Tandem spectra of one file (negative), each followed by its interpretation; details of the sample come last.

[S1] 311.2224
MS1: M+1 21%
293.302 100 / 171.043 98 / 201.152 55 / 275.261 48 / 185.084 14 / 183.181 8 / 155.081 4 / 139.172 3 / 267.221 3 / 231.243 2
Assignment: Ion formula probably C18H31O4-. Much of the strong signal is not assigned to this ion. RT 4718 s. Collision energy 35.

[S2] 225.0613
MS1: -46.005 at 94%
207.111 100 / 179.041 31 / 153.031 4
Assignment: Ion formula probably C7H13O8-. A better scan would help confirm this. Much of the strong signal is not assigned to this ion. RT 4761 s. Collision energy 35.

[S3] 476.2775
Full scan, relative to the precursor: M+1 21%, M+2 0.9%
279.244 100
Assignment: Ion formula probably C23H43NO7P-. A better scan would help confirm this. RT 4722 s. Collision energy 35.

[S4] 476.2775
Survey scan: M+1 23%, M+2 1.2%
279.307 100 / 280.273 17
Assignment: Tentatively the lipid LPE 18:2 (C23H44NO7P, [M-H]-). A better scan would help confirm this. (p = 0.69). RT 4725 s. Collision energy 35.
Fragment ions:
- 279.307 C20H39-

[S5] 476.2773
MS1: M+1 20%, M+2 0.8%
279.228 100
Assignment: Ion formula probably C23H43NO7P-. A better scan would help confirm this. RT 4717 s. Collision energy 35.

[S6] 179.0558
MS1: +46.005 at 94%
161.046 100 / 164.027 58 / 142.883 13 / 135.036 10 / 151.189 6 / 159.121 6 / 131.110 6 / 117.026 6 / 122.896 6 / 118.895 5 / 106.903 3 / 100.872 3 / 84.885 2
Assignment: C6H11O6-; most likely C6H12O6 as [M-H]-. No structure assigned. (p = 0.74). RT 4759 s. Collision energy 35.
Fragment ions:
- 161.046 C6H9O5- (loss of H2O)
Structure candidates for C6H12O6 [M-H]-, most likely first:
- 3-deoxy-arabino-hexonic acid, O=C(O)C(O)CC(O)C(O)CO 0.20
- 1,3-Dihydroxyacetone dimer, OCC1(O)COC(O)(CO)CO1 0.04
- something else 0.76

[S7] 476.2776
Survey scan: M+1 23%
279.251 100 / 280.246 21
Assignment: Ion formula probably C23H43NO7P-. A better scan would help confirm this. RT 4728 s. Collision energy 35.

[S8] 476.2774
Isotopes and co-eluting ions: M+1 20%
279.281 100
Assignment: Ion formula probably C23H43NO7P-. A better scan would help confirm this. RT 4720 s. Collision energy 35.

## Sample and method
Listed for the study as a whole: Petroselinum crispum, blank sample
Mass spectrometer: LTQ-FT (Thermo Fisher Scientific)
Sample: cultivar: Paramount; organism: Petroselinum crispum; tissue: shoot
Data set: LC-MS analysis of parsley
